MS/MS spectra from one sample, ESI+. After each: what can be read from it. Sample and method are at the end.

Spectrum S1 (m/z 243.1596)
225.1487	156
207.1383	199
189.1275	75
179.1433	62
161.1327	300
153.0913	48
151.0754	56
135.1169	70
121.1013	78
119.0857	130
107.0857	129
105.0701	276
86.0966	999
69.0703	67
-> Losses from the precursor: H2O to 225.1487, 2 H2O to 207.1383. Low-mass fragments fit 107.0857 C8H11+, 86.0966 C5H12N+, 69.0703 C5H9+. Often a marker: 86.0966 (leucine or isoleucine immonium); isomers are possible. No confident formula. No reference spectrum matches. Retention 2.0 min.

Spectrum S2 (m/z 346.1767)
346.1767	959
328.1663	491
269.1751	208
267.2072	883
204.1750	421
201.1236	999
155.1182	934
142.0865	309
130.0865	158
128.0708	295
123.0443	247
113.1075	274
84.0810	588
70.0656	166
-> Losses from the precursor: H2O to 328.1663. Low-mass fragments fit 155.1182 C8H15N2O+, 142.0865 C7H12NO2+, 130.0865 C6H12NO2+, 128.0708 C6H10NO2+, 123.0443 C7H7O2+, 113.1075 C6H13N2+, 84.0810 C5H10N+, 70.0656 C4H8N+. Often a marker: 84.0810 (lysine or pipecolate immonium), 70.0656 (proline immonium); isomers are possible. No confident formula. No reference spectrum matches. Retention 2.2 min.

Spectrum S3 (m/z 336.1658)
300.1316	136
299.1282	259
176.0789	137
175.0756	579	C11H11O2+
163.0756	167	C10H11O2+
149.0600	245	C9H9O2+
143.1182	151
143.1070	394	C8H15O2+
137.0600	129	C8H9O2+
125.0963	999	C8H13O+
124.0477	114
123.0443	832	C7H7O2+
107.0857	164	C8H11+
81.0702	176	C6H9+
-> Ion formula probably C14H26NO8+. Retention 2.3 min.

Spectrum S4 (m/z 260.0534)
260.0531	999	C11H11NNaO5+ precursor
242.0843	143
225.1486	139
207.1383	251
161.1328	335
155.0705	126	C8H11O3+
141.0659	167
136.0759	864	C8H10NO+
119.0858	120	C9H11+
107.0857	155	C8H11+
107.0493	131	C7H7O+
98.0602	186	C5H8NO+
84.0811	131
70.0655	664	C4H8N+
-> C11H11NNaO5+; most likely C11H11NO5 as [M+Na]+. No structure assigned. This ion alone may not settle the call. Retention 1.6 min.

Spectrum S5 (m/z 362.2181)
362.2182	999	C17H32NO7+ precursor
239.1279	277
201.1124	103	C10H17O4+
183.1016	132	C10H15O3+
165.0912	460	C10H13O2+
163.0756	93	C10H11O2+
155.1068	129	C9H15O2+
153.0186	93	C7H5O4+
139.0756	138	C8H11O2+
137.0963	254	C9H13O+
95.0857	340	C7H11+
85.0286	409	C4H5O2+
84.0810	93	C5H10N+
60.0813	219	C3H10N+
-> Likely the lipid CAR 10:1;O3 (C17H31NO7, [M+H]+). Retention 2.1 min.

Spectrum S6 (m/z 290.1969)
237.1490	376	C14H21O3+
219.1377	260	C14H19O2+
209.1175	197	C12H17O3+
159.1168	256	C12H15+
133.1012	222
132.0845	999
130.1229	821	C7H16NO+
105.0701	217	C8H9+
95.0856	287	C7H11+
86.0966	563	C5H12N+
85.0650	202	C5H9O+
84.0810	454	C5H10N+
81.0702	243	C6H9+
71.0496	252	C4H7O+
-> Ion formula probably C14H28NO5+. This ion alone may not settle the call. Retention 2.1 min.

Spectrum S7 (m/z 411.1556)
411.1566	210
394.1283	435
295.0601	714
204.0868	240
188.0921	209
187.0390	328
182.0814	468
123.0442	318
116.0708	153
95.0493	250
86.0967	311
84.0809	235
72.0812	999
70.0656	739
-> Losses from the precursor: NH3 to 394.1283. Candidate ion formulas, none certain: C22H23N2O6+ 0.89; C14H27N4O8S+ 0.10. Top candidate: [M+H]+ of C22H22N2O6. If C22H23N2O6+: fragment formulas: 394.1283 C22H20NO6+, 295.0601 C17H11O5+, 204.0868 C8H14NO5+, 188.0921 C8H14NO4+, 187.0390 C11H7O3+, 182.0814 C9H12NO3+, 123.0442 C7H7O2+, 116.0708 C5H10NO2+, 95.0493 C6H7O+, 86.0967 C5H12N+, 84.0809 C5H10N+, 72.0812 C4H10N+, 70.0656 C4H8N+. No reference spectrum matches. Retention 2.1 min.

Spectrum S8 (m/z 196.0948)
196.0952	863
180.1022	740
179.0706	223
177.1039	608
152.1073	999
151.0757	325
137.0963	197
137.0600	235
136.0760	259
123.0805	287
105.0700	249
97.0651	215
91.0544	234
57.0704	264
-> Ion formula C8H15NNaO3+; adduct and structure open. This ion alone may not settle the call. Retention 2.2 min.

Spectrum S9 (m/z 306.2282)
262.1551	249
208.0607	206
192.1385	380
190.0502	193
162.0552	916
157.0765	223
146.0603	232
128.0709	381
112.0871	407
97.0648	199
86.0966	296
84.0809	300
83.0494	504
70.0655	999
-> Low-mass fragments fit 112.0871 C5H10N3+, 97.0648 C6H9O+, 86.0966 C5H12N+, 84.0809 C5H10N+, 83.0494 C5H7O+, 70.0655 C4H8N+. Often a marker: 86.0966 (leucine or isoleucine immonium), 84.0809 (lysine or pipecolate immonium), 70.0655 (proline immonium); isomers are possible. No confident formula. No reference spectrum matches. Retention 2.0 min.

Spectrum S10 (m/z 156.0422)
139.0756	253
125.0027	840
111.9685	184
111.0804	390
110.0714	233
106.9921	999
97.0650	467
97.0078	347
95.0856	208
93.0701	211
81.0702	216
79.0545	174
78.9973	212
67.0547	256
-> Ion formula C8H7NNaO+; adduct and structure open. This ion alone may not settle the call. Some main peaks are unassigned, so the spectrum may be mixed. Retention 1.5 min.

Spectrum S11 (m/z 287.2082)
287.2079	999	C13H27N4O3+ precursor
242.0120	96
220.9354	88
203.1505	184	C8H19N4O2+
200.1282	236	C10H18NO3+
197.1287	121	C10H17N2O2+
155.0345	149
116.0707	310	C5H10NO2+
115.0870	107	C5H11N2O+
111.1169	100	C8H15+
98.0603	94	C5H8NO+
90.9768	102
86.0967	160	C5H12N+
70.0655	120	C4H8N+
-> C13H27N4O3+; most likely C13H26N4O3 as [M+H]+. No structure assigned. A better scan would help confirm this. Retention 1.6 min.

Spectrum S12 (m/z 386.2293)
386.2291	999	C18H32N3O6+ precursor
340.2237	228	C17H30N3O4+
208.0605	251	C10H10NO4+
180.0659	114	C9H10NO3+
162.0551	204	C9H8NO2+
156.0771	218	C6H10N3O2+
114.0915	50	C6H12NO+
112.0870	61	C5H10N3+
110.0714	526	C5H8N3+
105.0337	245	C7H5O+
95.0604	76	C5H7N2+
86.0966	39	C5H12N+
83.0606	55	C4H7N2+
70.0656	39	C4H8N+
-> Ion formula probably C18H32N3O6+. Retention 1.8 min.

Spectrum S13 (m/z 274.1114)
274.1084	347	C12H20NO4S+ precursor
257.0845	448	C12H17O4S+
197.0810	509	C10H13O4+
179.0705	531	C10H11O3+
161.0600	514	C10H9O2+
151.0756	999	C9H11O2+
137.0599	369	C8H9O2+
133.0650	648	C9H9O+
126.0552	328
119.0493	759	C8H7O+
105.0700	958	C8H9+
91.0543	679	C7H7+
86.0966	292
67.0547	283	C5H7+
-> Ion formula probably C12H20NO4S+. Retention 2.2 min.

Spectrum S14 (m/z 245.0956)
245.0958	104	C10H17N2O3S+ precursor
227.0852	650	C10H15N2O2S+
211.1330	89
193.1223	125
147.0763	261	C5H11N2O3+
133.1014	196
130.0501	999	C5H8NO3+
129.0660	375	C5H9N2O2+
116.1072	133	C6H14NO+
86.0966	96	C5H12N+
84.0446	178	C4H6NO+
83.0606	116	C4H7N2+
81.0701	105	C6H9+
71.0858	87	C5H11+
-> C10H17N2O3S+; most likely C10H16N2O3S as [M+H]+. No structure assigned. Retention 2.3 min.

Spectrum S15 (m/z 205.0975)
205.0974	546	C11H13N2O2+ precursor
188.0902	56
188.0706	38
187.0868	518	C11H11N2O+
161.1327	46
160.0953	113
159.0919	999	C10H11N2+
158.0815	176
150.0585	207
133.0320	122
112.0759	88	C6H10NO+
109.0649	49	C7H9O+
104.0529	336
56.0500	108	C3H6N+
-> C11H13N2O2+; most likely C11H12N2O2 as [M+H]+. No structure assigned. Retention 2.0 min.
Candidates for C11H12N2O2 [M+H]+, with the chance of each: Tryptophan, NC(Cc1c[nH]c2ccccc12)C(=O)O 0.11; none of these 0.89

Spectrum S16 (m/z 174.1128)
132.1021	174	C6H14NO2+
130.0654	21
129.1105	39
128.1072	495	C7H14NO+
87.1000	57
86.0966	999	C5H12N+
69.0703	34
-> [M+H]+ of C8H15NO3; a weak lead is N-acetyl-l-leucine, CC(=O)NC(CC(C)C)C(=O)O or something close to it. Likely class: Carboxylic acids and derivatives. Retention 2.2 min.
Candidates for C8H15NO3 [M+H]+, with the chance of each: N-acetyl-l-leucine, CC(=O)NC(CC(C)C)C(=O)O 0.64; N-Acetyl-allo-isoleucine, CCC(C)C(NC(C)=O)C(=O)O 0.06; N-acetyl-d-norleucine, CCCCC(NC(C)=O)C(=O)O 0.06; none of these 0.24

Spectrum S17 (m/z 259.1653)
259.1655	186	C12H23N2O4+ precursor
216.1235	164	C10H18NO4+
189.1234	163	C8H17N2O3+
188.0709	999
183.0652	147
170.0603	630
154.1229	560	C9H16NO+
145.0762	400	C9H9N2+
128.0820	117
126.0916	992	C7H12NO+
95.0857	249	C7H11+
86.0966	220	C5H12N+
84.0810	845	C5H10N+
84.0447	138	C4H6NO+
-> C12H23N2O4+; most likely C12H22N2O4 as [M+H]+. No structure assigned. Retention 1.8 min.
Candidates for C12H22N2O4 [M+H]+, with the chance of each: CCCC(=O)NCCCCC(NC(C)=O)C(=O)O (in silico) 0.07; CCCC(=O)NC(CCCCNC(C)=O)C(=O)O (in silico) 0.05; none of these 0.88

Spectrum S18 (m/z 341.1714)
341.1715	999	C16H25N2O6+ precursor
298.1486	86
297.1448	566	C14H21N2O5+
251.1397	93	C13H19N2O3+
170.1176	66	C9H16NO2+
166.0501	402	C8H8NO3+
163.0756	457	C10H11O2+
138.0552	163	C7H8NO2+
126.0551	638	C6H8NO2+
122.0601	124	C7H8NO+
108.0445	317	C6H6NO+
105.0337	248	C7H5O+
102.0551	99	C4H8NO2+
86.0966	151	C5H12N+
-> Ion formula probably C16H25N2O6+. Retention 2.1 min.

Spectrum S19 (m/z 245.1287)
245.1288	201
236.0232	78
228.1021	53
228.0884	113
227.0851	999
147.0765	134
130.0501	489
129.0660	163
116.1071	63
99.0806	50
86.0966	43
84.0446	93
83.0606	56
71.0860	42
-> Ion formula probably C14H17N2O2+. Some main peaks are unassigned, so the spectrum may be mixed. Retention 2.3 min.

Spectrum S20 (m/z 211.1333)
211.1331	217	C12H19O3+ precursor
193.1225	338	C12H17O2+
185.0711	207
175.1121	209	C12H15O+
170.0815	216
151.1120	435	C10H15O+
149.0600	999	C9H9O2+
147.1171	284	C11H15+
133.1014	777
105.0701	302	C8H9+
105.0337	633	C7H5O+
93.0701	200	C7H9+
91.0544	234	C7H7+
81.0338	218	C5H5O+
-> [M+H]+ of C12H18O3; best candidate, uncertain: Jasmonic acid, CCC=CCC1C(=O)CCC1CC(=O)O. Retention 2.2 min.
Candidates for C12H18O3 [M+H]+, with the chance of each: Jasmonic acid, CCC=CCC1C(=O)CCC1CC(=O)O 0.53; none of these 0.47

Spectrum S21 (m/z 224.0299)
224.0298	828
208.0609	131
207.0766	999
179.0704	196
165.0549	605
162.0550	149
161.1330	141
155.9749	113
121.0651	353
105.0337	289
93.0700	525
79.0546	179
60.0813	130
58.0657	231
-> No confident formula. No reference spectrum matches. Retention 1.7 min.

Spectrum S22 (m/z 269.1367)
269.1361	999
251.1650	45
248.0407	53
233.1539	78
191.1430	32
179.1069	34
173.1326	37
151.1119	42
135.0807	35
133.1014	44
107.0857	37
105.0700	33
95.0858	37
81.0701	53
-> Low-mass fragments fit 151.1119 C10H15O+, 135.0807 C9H11O+, 107.0857 C8H11+, 105.0700 C8H9+, 95.0858 C7H11+, 81.0701 C6H9+. No confident formula. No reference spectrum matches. Retention 2.2 min.

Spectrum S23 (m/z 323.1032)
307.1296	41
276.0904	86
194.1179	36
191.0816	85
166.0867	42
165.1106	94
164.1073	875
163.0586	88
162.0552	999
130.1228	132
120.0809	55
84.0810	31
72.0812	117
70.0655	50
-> Possibly a dimer of the ion at 162.0552. Low-mass fragments fit 130.1228 C7H16NO+, 120.0809 C8H10N+, 72.0812 C4H10N+. No confident formula. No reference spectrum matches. Retention 2.3 min.

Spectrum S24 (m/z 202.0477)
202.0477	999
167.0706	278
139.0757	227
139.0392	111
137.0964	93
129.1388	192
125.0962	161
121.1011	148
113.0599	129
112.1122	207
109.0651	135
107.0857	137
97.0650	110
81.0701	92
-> Low-mass fragments fit 139.0392 C7H7O3+, 109.0651 C7H9O+. No confident formula. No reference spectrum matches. Retention 1.7 min.

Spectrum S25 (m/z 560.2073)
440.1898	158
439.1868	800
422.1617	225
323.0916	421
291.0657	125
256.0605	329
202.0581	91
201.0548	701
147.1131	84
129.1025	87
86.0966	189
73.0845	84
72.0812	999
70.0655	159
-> Low-mass fragments fit 147.1131 C6H15N2O2+, 129.1025 C6H13N2O+, 86.0966 C5H12N+, 72.0812 C4H10N+, 70.0655 C4H8N+. Often a marker: 86.0966 (leucine or isoleucine immonium), 70.0655 (proline immonium); isomers are possible. Candidate ion formulas, none certain: C27H34N3O8S+ 0.10. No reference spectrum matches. Retention 2.2 min.

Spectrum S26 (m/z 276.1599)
276.1596	999	C16H22NO3+ precursor
241.1081	96
229.0976	155
223.0973	81
210.1500	74	C12H20NO2+
188.0705	82	C11H10NO2+
188.0347	99
186.0915	400	C12H12NO+
176.1758	82
176.1071	498	C11H14NO+
168.0808	139
101.0599	260	C5H9O2+
84.0810	280	C5H10N+
55.0548	149	C4H7+
-> Ion formula probably C16H22NO3+. Retention 1.6 min.

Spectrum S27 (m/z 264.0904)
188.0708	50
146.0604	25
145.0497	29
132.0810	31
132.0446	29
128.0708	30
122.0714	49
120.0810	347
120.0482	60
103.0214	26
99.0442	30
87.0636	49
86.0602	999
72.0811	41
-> Candidate ion formulas, none certain: C10H18NO5S+ 0.68. Top candidate: [M+H]+ of C10H17NO5S. If C10H18NO5S+: main product ions: 120.0810 C8H10N+, 120.0482 C4H10NOS+, 86.0602 C4H8NO+, 72.0811 C4H10N+. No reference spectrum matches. Retention 1.6 min.

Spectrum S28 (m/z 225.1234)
208.0802	161
208.0607	708
207.0767	999
191.1066	114
180.1020	135	C10H14NO2+
180.0656	120	C9H10NO3+
179.0818	112	C9H11N2O2+
165.0548	432	C9H9O3+
162.0552	781	C9H8NO2+
121.0650	360	C8H9O+
105.0337	378	C7H5O+
93.0700	683	C7H9+
79.0546	181	C6H7+
58.0657	202	C3H8N+
-> Ion formula probably C11H17N2O3+. Retention 1.8 min.

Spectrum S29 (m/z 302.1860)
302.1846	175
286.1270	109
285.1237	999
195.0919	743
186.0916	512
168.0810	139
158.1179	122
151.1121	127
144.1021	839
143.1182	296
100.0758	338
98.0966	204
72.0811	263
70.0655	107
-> Low-mass fragments fit 158.1179 C8H16NO2+, 151.1121 C10H15O+, 144.1021 C7H14NO2+, 143.1182 C7H15N2O+, 100.0758 C5H10NO+, 98.0966 C6H12N+, 72.0811 C4H10N+, 70.0655 C4H8N+. No confident formula. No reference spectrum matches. Retention 2.0 min.

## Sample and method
Species: Mus musculus
Mass spectrometer: Q Exactive
Preparation in this study: Feces extracted with cold 50% methanol (10 uL per mg), bead homogenized. UHPLC Kinetex C18, water/acetonitrile with 0.1% formic acid, 10 min gradient, Q Exactive, positive ESI, DDA.
Method: C18 positive mode DDA Q Exactive
Material: feces
Project: Maternal Infant Mouse Antibiotics
Keywords: antibiotics, milk
Accession: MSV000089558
